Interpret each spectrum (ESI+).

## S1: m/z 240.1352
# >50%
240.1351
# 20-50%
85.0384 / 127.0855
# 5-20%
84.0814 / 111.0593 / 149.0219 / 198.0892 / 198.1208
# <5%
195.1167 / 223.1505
Neutral losses: C3H6 to 198.0892. Small ions: 84.0814 C5H10N+. No confident formula. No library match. It comes off at 8.0 min.

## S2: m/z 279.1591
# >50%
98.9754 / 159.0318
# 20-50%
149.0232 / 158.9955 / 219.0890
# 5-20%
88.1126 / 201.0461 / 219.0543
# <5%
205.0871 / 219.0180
Likely calcium adduct ion: CaC10H27N2O4+. It comes off at 8.0 min.

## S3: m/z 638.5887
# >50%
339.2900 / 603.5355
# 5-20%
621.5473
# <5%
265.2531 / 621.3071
Ranked ion formulas (unconfirmed): C43H76NO2+ 0.79. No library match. It comes off at 8.0 min.

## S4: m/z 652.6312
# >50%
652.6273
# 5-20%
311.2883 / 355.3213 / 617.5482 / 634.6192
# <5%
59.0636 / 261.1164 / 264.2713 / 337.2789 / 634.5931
Neutral losses: H2O to 634.6192. No confident formula. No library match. It comes off at 8.0 min.

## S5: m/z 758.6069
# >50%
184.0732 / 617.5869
Composition C43H85NO7P+; not identified further. Likely class: Glycerophospholipids. It comes off at 8.0 min.
Peak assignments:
  m/z 184.0732 C5H15NO4P+
  m/z 617.5869 C41H77O3+

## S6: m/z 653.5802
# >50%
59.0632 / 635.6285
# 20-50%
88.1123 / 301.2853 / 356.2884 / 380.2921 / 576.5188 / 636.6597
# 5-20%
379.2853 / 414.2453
Best ion formula, uncertain: C39H77N2O5+. Another ion of the same compound would help confirm this. It comes off at 8.0 min.

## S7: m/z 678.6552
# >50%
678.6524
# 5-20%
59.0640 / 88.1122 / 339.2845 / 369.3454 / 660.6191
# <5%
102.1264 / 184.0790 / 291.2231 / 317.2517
Small ions: 88.1122 C5H14N+. No confident formula. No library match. It comes off at 8.0 min.

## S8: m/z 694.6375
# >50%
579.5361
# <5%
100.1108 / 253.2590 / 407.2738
Best ion formula, uncertain: C43H84NO5+. It comes off at 8.0 min.
Peak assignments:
  m/z 579.5361 C37H71O4+

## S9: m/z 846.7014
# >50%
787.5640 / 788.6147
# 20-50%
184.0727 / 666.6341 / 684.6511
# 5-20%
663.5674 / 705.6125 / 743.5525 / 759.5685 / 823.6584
Composition C48H96NO10+; not identified further. It comes off at 8.0 min.

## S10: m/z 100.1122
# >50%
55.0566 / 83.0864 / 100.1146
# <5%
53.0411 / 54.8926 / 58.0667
Neutral losses: NH3 to 83.0864. Small ions: 83.0864 C6H11+. No confident formula. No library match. It comes off at 8.0 min.

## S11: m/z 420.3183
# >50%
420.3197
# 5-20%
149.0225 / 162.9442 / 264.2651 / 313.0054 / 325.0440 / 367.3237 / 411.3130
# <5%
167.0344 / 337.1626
No confident formula. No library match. It comes off at 8.0 min.

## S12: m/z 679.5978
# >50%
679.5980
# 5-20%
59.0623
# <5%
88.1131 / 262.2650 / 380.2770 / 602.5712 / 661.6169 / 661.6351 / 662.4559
Best ion formula, uncertain: C41H79N2O5+. Another ion of the same compound would help confirm this. It comes off at 8.1 min.

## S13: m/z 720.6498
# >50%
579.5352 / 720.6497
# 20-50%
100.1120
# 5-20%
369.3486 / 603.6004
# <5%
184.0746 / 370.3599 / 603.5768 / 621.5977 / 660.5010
Best ion formula, uncertain: C45H86NO5+. This scan alone may not settle the call. It comes off at 8.1 min.
Peak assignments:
  m/z 100.1120 C6H14N+
  m/z 184.0746 C12H10NO+
  m/z 579.5352 C37H71O4+
  m/z 720.6497 C45H86NO5+ precursor
Possible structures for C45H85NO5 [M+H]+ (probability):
  0.18 CCCCCCCCC=CCCCCCCCC(=O)OCC(COCCN(CC)CC)OC(=O)CCCCCCCC=CCCCCCCCC
  0.82 none of these

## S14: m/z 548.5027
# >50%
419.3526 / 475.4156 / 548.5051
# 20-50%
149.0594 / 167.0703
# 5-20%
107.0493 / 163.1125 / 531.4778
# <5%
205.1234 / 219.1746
Likely Irganox 1076, CCCCCCCCCCCCCCCCCCOC(=O)CCc1cc(C(C)(C)C)c(O)c(C(C)(C)C)c1 or a close isomer (C35H62O3, [M+NH4]+). Likely class: Fatty Acyls. It comes off at 8.1 min.
Peak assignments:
  m/z 107.0493 C7H7O+
  m/z 149.0594 C9H9O2+
  m/z 163.1125 C11H15O+
  m/z 167.0703 C9H11O3+
  m/z 419.3526 C27H47O3+
  m/z 475.4156 C31H55O3+ loss of C4H11N
  m/z 531.4778 C35H63O3+ loss of NH3
  m/z 548.5051 C35H66NO3+ precursor
Possible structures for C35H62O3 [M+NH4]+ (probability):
  0.39 Irganox 1076, CCCCCCCCCCCCCCCCCCOC(=O)CCc1cc(C(C)(C)C)c(O)c(C(C)(C)C)c1
  0.03 octadecyl 3-(2,3-ditert-butyl-4-hydroxyphenyl)propanoate, CCCCCCCCCCCCCCCCCCOC(=O)CCc1ccc(O)c(C(C)(C)C)c1C(C)(C)C
  0.58 none of these

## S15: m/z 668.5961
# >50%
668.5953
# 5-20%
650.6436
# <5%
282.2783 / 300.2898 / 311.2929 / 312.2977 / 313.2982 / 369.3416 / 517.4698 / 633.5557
Composition C42H79NNaO3+; not identified further. Another ion of the same compound would help confirm this. It comes off at 8.1 min.

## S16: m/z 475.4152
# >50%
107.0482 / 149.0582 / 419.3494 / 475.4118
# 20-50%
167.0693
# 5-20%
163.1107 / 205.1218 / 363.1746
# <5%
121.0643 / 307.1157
Tentatively octadecyl 3-(3-tert-butyl-4-hydroxyphenyl)propanoate, CCCCCCCCCCCCCCCCCCOC(=O)CCc1ccc(O)c(C(C)(C)C)c1 or a related isomer (C31H54O3, [M+H]+). It comes off at 8.2 min.
Peak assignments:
  m/z 107.0482 C7H7O+
  m/z 163.1107 C11H15O+
  m/z 167.0693 C9H11O3+
  m/z 205.1218 C13H17O2+
  m/z 419.3494 C27H47O3+ loss of C4H8
  m/z 475.4118 C31H55O3+ precursor
Possible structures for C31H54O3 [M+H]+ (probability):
  0.58 octadecyl 3-(3-tert-butyl-4-hydroxyphenyl)propanoate, CCCCCCCCCCCCCCCCCCOC(=O)CCc1ccc(O)c(C(C)(C)C)c1
  0.06 tetradecyl 3-(3,5-ditert-butyl-4-hydroxyphenyl)propanoate, CCCCCCCCCCCCCCOC(=O)CCc1cc(C(C)(C)C)c(O)c(C(C)(C)C)c1
  0.04 octadecan-2-yl 3-(3-tert-butyl-4-hydroxyphenyl)propanoate, CCCCCCCCCCCCCCCCC(C)OC(=O)CCc1ccc(O)c(C(C)(C)C)c1
  0.04 octadecyl 3-(2-tert-butyl-4-hydroxyphenyl)propanoate, CCCCCCCCCCCCCCCCCCOC(=O)CCc1ccc(O)cc1C(C)(C)C
  0.28 none of these

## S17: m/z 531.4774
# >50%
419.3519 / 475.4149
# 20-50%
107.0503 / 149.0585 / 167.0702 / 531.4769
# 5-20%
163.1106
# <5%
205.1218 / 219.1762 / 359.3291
Likely Irganox 1076, CCCCCCCCCCCCCCCCCCOC(=O)CCc1cc(C(C)(C)C)c(O)c(C(C)(C)C)c1 or a close isomer (C35H62O3, [M+H]+). Likely class: Fatty Acyls. It comes off at 8.2 min.
Peak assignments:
  m/z 107.0503 C7H7O+
  m/z 167.0702 C9H11O3+
  m/z 219.1762 C15H23O+
  m/z 419.3519 C27H47O3+
  m/z 475.4149 C31H55O3+ loss of C4H8
  m/z 531.4769 C35H63O3+ precursor
Possible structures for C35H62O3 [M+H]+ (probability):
  0.77 Irganox 1076, CCCCCCCCCCCCCCCCCCOC(=O)CCc1cc(C(C)(C)C)c(O)c(C(C)(C)C)c1
  0.23 none of these

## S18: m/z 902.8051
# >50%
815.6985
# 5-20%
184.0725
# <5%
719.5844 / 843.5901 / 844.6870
Tentatively the lipid SM 47:1;O2 (C52H105N2O6P, [M+NH4]+). It comes off at 8.3 min.
Peak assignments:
  m/z 815.6985 C47H96N2O6P+ loss of C5H13N

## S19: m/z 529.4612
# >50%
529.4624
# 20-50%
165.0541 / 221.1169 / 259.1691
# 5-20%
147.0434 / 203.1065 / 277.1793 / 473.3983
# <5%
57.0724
Tentatively CCCCCCCCCCCCCCCCCCOC(=O)C=Cc1cc(C(C)(C)C)c(O)c(C(C)(C)C)c1 or a related isomer (C35H60O3, [M+H]+). It comes off at 8.3 min.
Peak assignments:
  m/z 147.0434 C9H7O2+
  m/z 165.0541 C9H9O3+
  m/z 203.1065 C13H15O2+
  m/z 221.1169 C13H17O3+
  m/z 259.1691 C17H23O2+
  m/z 277.1793 C17H25O3+
  m/z 473.3983 C31H53O3+ loss of C4H8
  m/z 529.4624 C35H61O3+ precursor
Possible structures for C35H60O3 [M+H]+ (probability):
  0.67 CCCCCCCCCCCCCCCCCCOC(=O)C=Cc1cc(C(C)(C)C)c(O)c(C(C)(C)C)c1
  0.33 none of these

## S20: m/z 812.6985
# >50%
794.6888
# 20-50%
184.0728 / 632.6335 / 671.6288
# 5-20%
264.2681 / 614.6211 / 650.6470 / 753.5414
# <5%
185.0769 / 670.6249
Neutral losses: H2O to 794.6888, C6H12O6 to 632.6335. No confident formula. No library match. It comes off at 8.4 min.

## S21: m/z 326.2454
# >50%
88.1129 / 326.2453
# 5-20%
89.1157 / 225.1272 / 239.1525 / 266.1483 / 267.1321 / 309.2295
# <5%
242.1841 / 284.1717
Small ions: 88.1129 C5H14N+. Ranked ion formulas (unconfirmed): C17H32N3O3+ 0.31; C15H37NO4P+ 0.27. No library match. It comes off at 8.4 min.

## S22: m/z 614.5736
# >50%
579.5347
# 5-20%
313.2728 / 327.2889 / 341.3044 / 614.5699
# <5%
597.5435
C37H76NO5+; most likely C37H72O5 as [M+NH4]+. No structure assigned. Likely class: Glycerolipids. It comes off at 8.4 min.
Peak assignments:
  m/z 313.2728 C19H37O3+
  m/z 327.2889 C20H39O3+
  m/z 341.3044 C21H41O3+
  m/z 579.5347 C37H71O4+ loss of H2O + NH3
  m/z 614.5699 C37H76NO5+ precursor

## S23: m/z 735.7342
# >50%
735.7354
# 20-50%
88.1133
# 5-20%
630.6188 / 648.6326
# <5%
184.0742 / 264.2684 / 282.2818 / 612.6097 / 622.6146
Small ions: 88.1133 C5H14N+. Ranked ion formulas (unconfirmed): C47H95N2O3+ 0.27. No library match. It comes off at 8.4 min.

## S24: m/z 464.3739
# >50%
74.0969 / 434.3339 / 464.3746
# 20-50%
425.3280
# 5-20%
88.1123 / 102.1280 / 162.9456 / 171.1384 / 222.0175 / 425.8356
Best ion formula, uncertain: C28H50NO4+. This scan alone may not settle the call. It comes off at 8.5 min.

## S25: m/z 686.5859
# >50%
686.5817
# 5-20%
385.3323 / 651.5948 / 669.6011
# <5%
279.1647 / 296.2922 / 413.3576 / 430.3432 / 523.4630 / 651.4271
Composition C42H81KNO3+; not identified further. Another ion of the same compound would help confirm this. It comes off at 8.5 min.

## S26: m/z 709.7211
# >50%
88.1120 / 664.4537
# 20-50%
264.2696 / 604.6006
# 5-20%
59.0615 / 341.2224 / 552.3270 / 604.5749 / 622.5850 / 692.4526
Small ions: 88.1120 C5H14N+, 59.0615 C2H7N2+. No confident formula. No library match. It comes off at 8.5 min.

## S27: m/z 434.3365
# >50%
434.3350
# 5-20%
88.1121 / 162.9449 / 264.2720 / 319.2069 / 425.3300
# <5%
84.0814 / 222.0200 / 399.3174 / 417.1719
Small ions: 88.1121 C5H14N+, 84.0814 C5H10N+. No confident formula. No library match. It comes off at 8.5 min.

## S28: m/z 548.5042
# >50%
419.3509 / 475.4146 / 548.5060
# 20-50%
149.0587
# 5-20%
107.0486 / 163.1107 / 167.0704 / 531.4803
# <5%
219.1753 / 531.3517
Likely Irganox 1076, CCCCCCCCCCCCCCCCCCOC(=O)CCc1cc(C(C)(C)C)c(O)c(C(C)(C)C)c1 or a close isomer (C35H62O3, [M+NH4]+). It comes off at 8.5 min.
Peak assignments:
  m/z 107.0486 C7H7O+
  m/z 149.0587 C9H9O2+
  m/z 163.1107 C11H15O+
  m/z 167.0704 C9H11O3+
  m/z 219.1753 C15H23O+
  m/z 419.3509 C27H47O3+
  m/z 475.4146 C31H55O3+ loss of C4H11N
  m/z 531.4803 C35H63O3+ loss of NH3
  m/z 548.5060 C35H66NO3+ precursor
Possible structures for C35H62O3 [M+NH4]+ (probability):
  0.39 Irganox 1076, CCCCCCCCCCCCCCCCCCOC(=O)CCc1cc(C(C)(C)C)c(O)c(C(C)(C)C)c1
  0.03 octadecyl 3-(2,3-ditert-butyl-4-hydroxyphenyl)propanoate, CCCCCCCCCCCCCCCCCCOC(=O)CCc1ccc(O)c(C(C)(C)C)c1C(C)(C)C
  0.58 none of these

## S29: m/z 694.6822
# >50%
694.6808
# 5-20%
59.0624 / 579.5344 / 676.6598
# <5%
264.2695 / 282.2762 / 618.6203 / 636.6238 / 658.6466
Likely inorganic or metal-containing ion. It comes off at 8.6 min.

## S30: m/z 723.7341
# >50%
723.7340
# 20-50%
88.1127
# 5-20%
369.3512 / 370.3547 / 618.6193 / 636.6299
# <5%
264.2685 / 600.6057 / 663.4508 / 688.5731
Small ions: 88.1127 C5H14N+. Ranked ion formulas (unconfirmed): C46H95N2O3+ 0.45. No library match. It comes off at 8.6 min.

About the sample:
Organism or sample type: Rattus norvegicus
Study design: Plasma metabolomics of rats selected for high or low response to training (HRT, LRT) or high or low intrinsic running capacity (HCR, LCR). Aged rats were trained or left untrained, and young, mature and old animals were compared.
Method: RP LC-QTOF
Treatment: untrained control
Strain: low capacity runner (LCR)
Time: 14 week of age
Sex: Male
Material: plasma
Data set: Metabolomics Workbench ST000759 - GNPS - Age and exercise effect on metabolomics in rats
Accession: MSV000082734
